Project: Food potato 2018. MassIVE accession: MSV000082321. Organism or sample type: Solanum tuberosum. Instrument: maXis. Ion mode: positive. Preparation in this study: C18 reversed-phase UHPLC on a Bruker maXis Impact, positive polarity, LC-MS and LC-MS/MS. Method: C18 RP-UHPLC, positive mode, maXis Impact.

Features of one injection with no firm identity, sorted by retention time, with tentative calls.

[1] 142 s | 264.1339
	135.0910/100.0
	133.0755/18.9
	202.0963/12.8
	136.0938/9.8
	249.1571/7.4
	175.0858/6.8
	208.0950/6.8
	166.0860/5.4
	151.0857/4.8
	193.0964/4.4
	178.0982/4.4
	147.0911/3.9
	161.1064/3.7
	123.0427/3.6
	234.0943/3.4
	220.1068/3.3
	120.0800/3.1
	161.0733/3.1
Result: Candidate ion formulas, none certain: C13H18N3O3+ (76% of fragment height).

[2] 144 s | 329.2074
	329.2061/100.0 = precursor
	251.1730/30.7 = C14H23N2O2+
	311.1956/21.1 = C16H27N2O4+
	137.1059/20.7 = C8H13N2+
	193.0973/17.8
	105.0693/14.9 = C8H9+
	315.1708/14.4
	179.1179/12.5 = C10H15N2O+
	237.1593/11.7 = C13H21N2O2+
	197.1273/10.8 = C10H17N2O2+
	281.1872/10.3 = C15H25N2O3+
	327.1822/9.7
	239.1026/8.9
	121.0656/8.1 = C8H9O+
	215.1381/8.0 = C10H19N2O3+
	293.1841/7.8 = C16H25N2O3+
	327.1374/7.8
	151.1244/7.1
	123.0910/6.4 = C7H11N2+
	243.1106/5.9
	219.0642/5.8
	167.1153/5.4
Result: Ion C16H29N2O5+, likely [M+H]+ of C16H28N2O5; structure open. A better scan would help confirm this.

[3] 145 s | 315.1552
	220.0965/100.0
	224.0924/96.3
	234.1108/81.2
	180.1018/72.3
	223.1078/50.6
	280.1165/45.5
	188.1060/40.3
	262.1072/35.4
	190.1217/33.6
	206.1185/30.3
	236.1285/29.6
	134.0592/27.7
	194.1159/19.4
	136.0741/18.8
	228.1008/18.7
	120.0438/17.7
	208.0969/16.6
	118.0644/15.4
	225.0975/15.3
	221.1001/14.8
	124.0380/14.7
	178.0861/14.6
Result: Precursor loses H2O + NH3 to 280.1165, C3H9NO2 to 224.0924. Candidate ion formulas, none certain: C14H23N2O6+ (100% of fragment height).

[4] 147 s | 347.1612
	347.1602/100.0 = precursor
	215.0788/56.8
	220.1060/16.3
	222.1109/7.7 = C12H16NO3+
	216.0793/7.2
	250.1051/6.9 = C13H16NO4+
	345.1521/5.9
	301.1553/5.5 = C17H21N2O3+
	199.1059/5.0 = C9H15N2O3+
	221.1113/4.5
	329.1502/4.4 = C18H21N2O4+
	332.1582/4.3
	283.1456/4.2 = C17H19N2O2+
	238.1049/4.1 = C12H16NO4+
	274.1070/3.8 = C15H16NO4+
	269.1305/3.7
	137.0694/3.6 = C7H9N2O+
	178.1214/3.6 = C11H16NO+
	135.0909/3.4
	257.1269/3.3 = C15H17N2O2+
	292.1189/3.2 = C15H18NO5+
	256.1035/3.1
Result: Best ion formula, uncertain: C18H23N2O5+.

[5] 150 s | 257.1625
	121.0643/100.0 = C8H9O+
	151.0863/29.0 = C8H11N2O+
	137.1052/27.4
	105.0684/23.7 = C8H9+
	166.1095/23.3
	103.0539/20.6 = C8H7+
	167.1176/18.9 = C9H15N2O+
	147.0892/18.7
	149.1069/17.6
	179.1153/16.9
	199.0853/16.4 = C12H11N2O+
	150.1126/13.7
	173.1065/12.9 = C11H13N2+
	161.1089/12.3
	135.0906/12.2
	255.1554/11.8
	133.0761/11.7 = C8H9N2+
	163.1235/11.6 = C10H15N2+
	122.0647/11.0
	255.1168/10.2
	159.0904/9.9 = C10H11N2+
	185.1099/8.8
Result: Best ion formula, uncertain: C16H21N2O+. A better scan would help confirm this.

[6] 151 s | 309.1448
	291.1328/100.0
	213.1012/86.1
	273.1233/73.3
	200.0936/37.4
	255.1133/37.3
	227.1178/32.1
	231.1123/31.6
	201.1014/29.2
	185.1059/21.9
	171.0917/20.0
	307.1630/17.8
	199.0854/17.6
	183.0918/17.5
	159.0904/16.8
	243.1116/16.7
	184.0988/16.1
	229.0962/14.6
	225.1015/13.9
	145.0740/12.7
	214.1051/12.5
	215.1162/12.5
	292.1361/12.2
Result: Precursor loses H2O to 291.1328, 2 H2O to 273.1233, 3 H2O to 255.1133. Candidate ion formulas, none certain: C15H21N2O5+ (96% of fragment height). Top candidate: [M+H]+ of C15H20N2O5. Assuming C15H21N2O5+: fragment formulas: 291.1328 C15H19N2O4+, 273.1233 C15H17N2O3+, 255.1133 C15H15N2O2+, 243.1116 C14H15N2O2+, 231.1123 C13H15N2O2+, 229.0962 C13H13N2O2+, 227.1178 C14H15N2O+, 225.1015 C14H13N2O+, 215.1162 C13H15N2O+, 213.1012 C13H13N2O+, 201.1014 C12H13N2O+, 199.0854 C12H11N2O+, 185.1059 C12H13N2+, 183.0918 C12H11N2+, 171.0917 C11H11N2+, 159.0904 C10H11N2+.

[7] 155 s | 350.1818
	291.1329/100.0 = C15H19N2O4+
	350.1823/48.2 = precursor
	289.1171/32.1 = C15H17N2O4+
	290.1507/31.3 = C15H20N3O3+
	132.0813/28.5 = C9H10N+
	160.0747/22.6 = C10H10NO+
	292.1375/22.5
	205.0954/18.3 = C11H13N2O2+
	348.1899/15.6
	348.1620/14.1
	245.1283/13.8 = C14H17N2O2+
	163.0481/13.2
	98.0605/11.3 = C5H8NO+
	273.1271/10.6
	247.1110/9.9
	177.1033/9.8 = C10H13N2O+
	162.0918/9.7 = C10H12NO+
	263.1408/9.3 = C14H19N2O3+
	333.1551/8.9 = C16H21N4O4+
	230.0929/8.5 = C12H12N3O2+
	148.0747/8.2 = C9H10NO+
	221.1268/8.2 = C12H17N2O2+
Result: Ion C16H24N5O4+, likely [M+H]+ of C16H23N5O4; structure open.

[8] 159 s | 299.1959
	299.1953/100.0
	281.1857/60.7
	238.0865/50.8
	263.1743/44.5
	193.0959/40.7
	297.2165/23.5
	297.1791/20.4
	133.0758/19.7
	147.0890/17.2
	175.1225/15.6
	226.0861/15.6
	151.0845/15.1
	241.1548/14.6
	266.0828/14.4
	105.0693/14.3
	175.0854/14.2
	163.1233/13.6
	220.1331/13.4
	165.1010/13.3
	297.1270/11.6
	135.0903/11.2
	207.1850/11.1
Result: Precursor loses H2O to 281.1857, 2 H2O to 263.1743.

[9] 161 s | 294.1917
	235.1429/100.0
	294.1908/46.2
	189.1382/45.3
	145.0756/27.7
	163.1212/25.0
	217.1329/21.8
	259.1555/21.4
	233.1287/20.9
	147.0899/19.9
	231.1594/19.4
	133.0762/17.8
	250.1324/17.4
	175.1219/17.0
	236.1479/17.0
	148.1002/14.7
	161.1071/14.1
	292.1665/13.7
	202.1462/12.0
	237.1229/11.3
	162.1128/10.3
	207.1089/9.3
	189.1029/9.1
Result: Precursor loses H2O + NH3 to 259.1555.

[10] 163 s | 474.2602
	222.1121/100.0 = C12H16NO3+ from *CCCNC(=O)CCc1ccc(O)c(O)c1
	474.2600/49.1 = precursor
	223.1151/14.5
	123.0433/11.8 = C7H7O2+ from *Cc1ccc(O)c(O)c1
	165.0541/11.1 = C9H9O3+ from *C(=O)CCc1ccc(O)c(O)c1
	236.1281/9.2 = C13H18NO3+ from *CCCCNC(=O)CCc1ccc(O)c(O)c1
	293.1859/4.3 = C16H25N2O3+
	457.2345/3.6
Result: [M+H]+ of C25H35N3O6, probably Di-dihydrocaffeoyl spermidine, O=C(CCc1ccc(O)c(O)c1)NCCCCNCCCNC(=O)CCc1ccc(O)c(O)c1. Class: Phenols.
Chance of each structure for C25H35N3O6 [M+H]+: 0.80 Di-dihydrocaffeoyl spermidine, O=C(CCc1ccc(O)c(O)c1)NCCCCNCCCNC(=O)CCc1ccc(O)c(O)c1 | 0.06 NCCCCN(CCCNC(=O)CCc1ccc(O)c(O)c1)C(=O)CCc1ccc(O)c(O)c1 | 0.03 NCCCNCCCCN(C(=O)CCc1ccc(O)c(O)c1)C(=O)CCc1ccc(O)c(O)c1 | 0.03 NCCCN(CCCCNC(=O)CCc1ccc(O)c(O)c1)C(=O)CCc1ccc(O)c(O)c1 | 0.08 something else

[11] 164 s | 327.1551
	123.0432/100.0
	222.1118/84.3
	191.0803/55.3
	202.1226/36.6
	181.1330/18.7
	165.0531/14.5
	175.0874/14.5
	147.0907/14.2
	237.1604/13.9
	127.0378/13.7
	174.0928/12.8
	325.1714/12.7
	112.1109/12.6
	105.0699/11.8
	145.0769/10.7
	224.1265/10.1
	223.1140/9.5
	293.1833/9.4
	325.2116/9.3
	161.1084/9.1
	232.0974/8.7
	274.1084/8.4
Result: Fragments with one fitting formula: 112.1109 C7H14N+, 105.0699 C8H9+. Candidate ion formulas, none certain: C15H23N2O6+ (78% of fragment height).

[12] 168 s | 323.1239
	142.0492/100.0 = C6H8NO3+
	114.0543/94.9 = C5H8NO2+
	321.1788/22.1
	221.1290/21.7 = C12H17N2O2+
	175.1208/19.9 = C11H15N2+
	166.0867/18.6 = C9H12NO2+
	321.1518/13.7
	84.0456/12.9 = C4H6NO+
	208.0977/11.2 = C11H14NO3+
	136.0747/10.4 = C8H10NO+
	321.2171/10.1
	115.0574/9.4
	239.1348/9.1
	193.1335/8.7 = C11H17N2O+
	96.0445/8.5 = C5H6NO+
	149.1081/8.3
	144.0800/7.8 = C10H10N+
	192.1007/7.6 = C11H14NO2+
	189.1037/7.5
	187.0852/7.5 = C11H11N2O+
	145.0739/7.2
	148.0748/7.0 = C9H10NO+
Result: Ion C15H19N2O6+, likely [M+H]+ of C15H18N2O6; structure open. Class: Carboxylic acids and derivatives.

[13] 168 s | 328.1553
	202.1223/100.0 = C13H16NO+
	127.0389/51.7 = C6H7O3+
	157.0637/14.6 = C11H9O+
	174.0907/13.8 = C11H12NO+
	203.1257/12.7
	326.1555/10.0
	222.1100/7.4 = C12H16NO3+
	201.1130/7.4 = C10H17O4+
	258.1127/7.3 = C15H16NO3+
	222.1309/6.4
	150.0945/6.2
	123.0439/6.0 = C7H7O2+
	187.0879/5.3
	241.1311/5.1
	107.0500/4.9 = C7H7O+
	185.1001/4.8
	148.0768/4.7 = C9H10NO+
	111.0430/4.7 = C6H7O2+
	313.1170/4.7
	242.1249/4.6
	241.1693/4.6
	223.1147/4.4
Result: Ion C19H22NO4+, likely [M+H]+ of C19H21NO4; structure open.

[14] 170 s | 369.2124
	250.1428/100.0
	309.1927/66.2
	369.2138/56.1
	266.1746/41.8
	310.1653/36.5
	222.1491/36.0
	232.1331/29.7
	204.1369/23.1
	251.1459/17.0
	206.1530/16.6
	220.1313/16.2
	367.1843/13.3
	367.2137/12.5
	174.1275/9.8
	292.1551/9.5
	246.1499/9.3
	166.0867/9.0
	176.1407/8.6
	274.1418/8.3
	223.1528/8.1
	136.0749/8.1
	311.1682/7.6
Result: Precursor loses C2H4O2 to 309.1927. Fragments with one fitting formula: 174.1275 C12H16N+.

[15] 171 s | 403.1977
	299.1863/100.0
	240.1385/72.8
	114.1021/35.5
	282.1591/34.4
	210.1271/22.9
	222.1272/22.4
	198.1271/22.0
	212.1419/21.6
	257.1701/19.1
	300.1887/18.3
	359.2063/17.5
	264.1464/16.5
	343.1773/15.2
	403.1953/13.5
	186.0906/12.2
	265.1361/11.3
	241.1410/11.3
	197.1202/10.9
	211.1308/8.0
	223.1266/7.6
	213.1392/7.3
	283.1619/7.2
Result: Precursor loses CO2 to 359.2063, C2H4O2 to 343.1773. Candidate ion formulas, none certain: C20H27N4O5+ (96% of fragment height).

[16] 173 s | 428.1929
	369.1450/100.0 = C20H21N2O5+
	428.1920/98.1 = precursor
	323.1403/46.9 = C19H19N2O3+
	426.2026/37.6
	205.0971/36.0 = C11H13N2O2+
	370.1466/22.2
	425.2181/21.9
	368.1606/21.7 = C20H22N3O4+
	160.0762/17.0 = C10H10NO+
	411.1678/15.8 = C21H23N4O5+
	165.0547/15.0 = C9H9O3+
	322.1555/13.6 = C19H20N3O2+
	162.0914/13.5 = C10H12NO+
	123.0451/13.5 = C7H7O2+
	426.1649/12.7
	324.1391/12.6
	187.0850/12.2 = C11H11N2O+
	341.1492/10.9 = C19H21N2O4+
	132.0785/10.5
	295.1385/10.4 = C13H19N4O4+
	188.0687/10.0
	147.0913/9.2
Result: Best ion formula, uncertain: C21H26N5O5+.

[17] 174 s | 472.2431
	222.1123/100.0 = C12H16NO3+
	472.2416/60.0 = precursor
	163.0388/43.3 = C9H7O3+
	470.2426/23.4
	470.1987/22.7
	293.1877/18.1
	469.2412/17.9
	469.2100/15.9
	455.1975/14.6
	111.0440/14.3 = C6H7O2+
	234.1130/12.2 = C13H16NO3+
	165.0543/11.9 = C9H9O3+
	310.2133/10.8
	454.2053/10.6
	223.1168/10.5
	166.0850/9.5 = C9H12NO2+
	123.0449/9.2 = C7H7O2+
	456.2100/9.0 = C24H30N3O6+
	395.1699/8.9
	453.1855/8.7
	398.1796/7.7
	261.1289/7.6 = C19H17O+
Result: Ion C25H34N3O6+, likely [M+H]+ of C25H33N3O6; structure open.
Chance of each structure for C25H33N3O6 [M+H]+: 0.38 O=C(C=Cc1ccc(O)c(O)c1)NCCCCNCCCNC(=O)CCc1ccc(O)c(O)c1 | 0.10 O=C(C=Cc1ccc(O)c(O)c1)NCCCNCCCCNC(=O)CCc1ccc(O)c(O)c1 | 0.52 something else

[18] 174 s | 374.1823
	374.1835/100.0 = precursor
	205.0982/66.9 = C11H13N2O2+
	111.0435/62.1 = C6H7O2+
	339.1438/55.1 = C18H19N4O3+
	202.0991/48.4
	297.1221/40.3 = C17H17N2O3+
	372.1923/35.4
	230.0912/30.5 = C12H12N3O2+
	177.1002/22.9
	174.1014/21.1 = C10H12N3+
	357.1829/17.4
	108.0437/17.1 = C6H6NO+
	110.0613/16.6
	149.0737/16.4
	95.0595/16.2 = C5H7N2+
	175.0869/15.7 = C10H11N2O+
	245.1272/14.7 = C14H17N2O2+
	269.1284/14.5 = C16H17N2O2+
	149.1057/14.3
	189.1006/13.7 = C11H13N2O+
	163.1227/13.2 = C10H15N2+
	356.1582/13.1
Result: Best ion formula, uncertain: C18H24N5O4+.

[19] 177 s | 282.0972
	222.1117/100.0
	120.0805/47.9 = C8H10N+
	221.1278/29.3
	133.0748/27.4
	148.1103/20.1 = C10H14N+
	175.0868/19.9
	193.0982/19.9
	263.1755/19.1
	194.1161/16.7 = C11H16NO2+
	122.0596/16.6 = C7H8NO+
	137.1062/14.2
	151.1222/14.0
	223.1157/13.2
	94.0654/12.7 = C6H8N+
	105.0708/12.5 = C8H9+
	207.1837/12.0
	151.0845/11.7
	200.0720/11.2
	218.0825/8.8 = C12H12NO3+
	103.0539/8.7 = C8H7+
	123.0903/8.7
	159.0917/8.5
Result: Ion C13H16NO6+, likely [M+H]+ of C13H15NO6; structure open. Class: Carboxylic acids and derivatives. A better scan would help confirm this.
Chance of each structure for C13H15NO6 [M+H]+: 0.11 O=C(O)CC(O)C(=O)NC(Cc1ccccc1)C(=O)O (in silico) | 0.06 O=C(CC(O)C(=O)O)NC(Cc1ccccc1)C(=O)O (in silico) | 0.83 something else

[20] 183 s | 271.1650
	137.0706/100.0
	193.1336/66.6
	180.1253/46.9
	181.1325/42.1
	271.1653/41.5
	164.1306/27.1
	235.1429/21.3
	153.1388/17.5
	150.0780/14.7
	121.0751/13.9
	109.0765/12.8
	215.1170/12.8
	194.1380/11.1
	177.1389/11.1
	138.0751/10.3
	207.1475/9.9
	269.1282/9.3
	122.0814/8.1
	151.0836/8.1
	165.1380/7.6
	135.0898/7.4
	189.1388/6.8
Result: Precursor loses 2 H2O to 235.1429. Candidate ion formulas, none certain: C13H23N2O4+ (97% of fragment height). Top candidate: [M+H]+ of C13H22N2O4. Assuming C13H23N2O4+: fragment formulas: 235.1429 C13H19N2O2+, 207.1475 C12H19N2O+, 193.1336 C11H17N2O+, 189.1388 C12H17N2+, 181.1325 C10H17N2O+, 177.1389 C11H17N2+, 165.1380 C10H17N2+, 153.1388 C9H17N2+, 137.0706 C7H9N2O+, 122.0814 C4H12NO3+, 121.0751 C7H9N2+, 109.0765 C6H9N2+.

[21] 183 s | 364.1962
	305.1493/100.0 = C16H21N2O4+
	364.1977/66.7 = precursor
	259.1436/56.6 = C15H19N2O2+
	304.1652/21.9 = C16H22N3O3+
	263.1019/15.0 = C13H15N2O4+
	306.1532/13.2
	258.1611/12.5 = C15H20N3O+
	160.0749/12.1 = C10H10NO+
	231.1478/12.0 = C14H19N2O+
	163.0499/11.3 = C8H7N2O2+
	205.0969/10.9 = C11H13N2O2+
	301.1655/10.9 = C16H21N4O2+
	188.0707/10.7 = C11H10NO2+
	162.0904/10.7 = C10H12NO+
	277.1541/9.6 = C15H21N2O3+
	217.0967/8.4 = C12H13N2O2+
	362.2077/8.4
	260.1457/7.7
	132.0812/7.4 = C9H10N+
	177.1007/7.0 = C10H13N2O+
	347.1670/6.3 = C17H23N4O4+
	322.1771/5.9 = C16H24N3O4+
Result: Ion C17H26N5O4+, likely [M+H]+ of C17H25N5O4; structure open.

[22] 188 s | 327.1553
	250.1070/100.0 = C13H16NO4+
	222.1117/80.7 = C12H16NO3+
	274.1071/36.1 = C15H16NO4+
	178.1217/34.7 = C11H16NO+
	292.1176/33.0 = C15H18NO5+
	264.1230/29.1 = C14H18NO4+
	224.1274/26.7 = C12H18NO3+
	249.1223/19.6 = C13H17N2O3+
	166.0500/12.8 = C8H8NO3+
	251.1118/12.7
	194.1160/11.8 = C11H16NO2+
	160.0389/11.1 = C9H6NO2+
	237.1229/10.2 = C12H17N2O3+
	150.0542/9.7 = C8H8NO2+
	223.1158/9.1
	234.1107/9.1 = C13H16NO3+
	136.0382/8.3 = C7H6NO2+
	122.0592/7.1 = C7H8NO+
	138.0540/5.6 = C7H8NO2+
	236.1264/5.5 = C13H18NO3+
	108.0434/5.3 = C6H6NO+
	135.0544/5.2 = C7H7N2O+
Result: Ion C15H23N2O6+, likely [M+H]+ of C15H22N2O6; structure open.
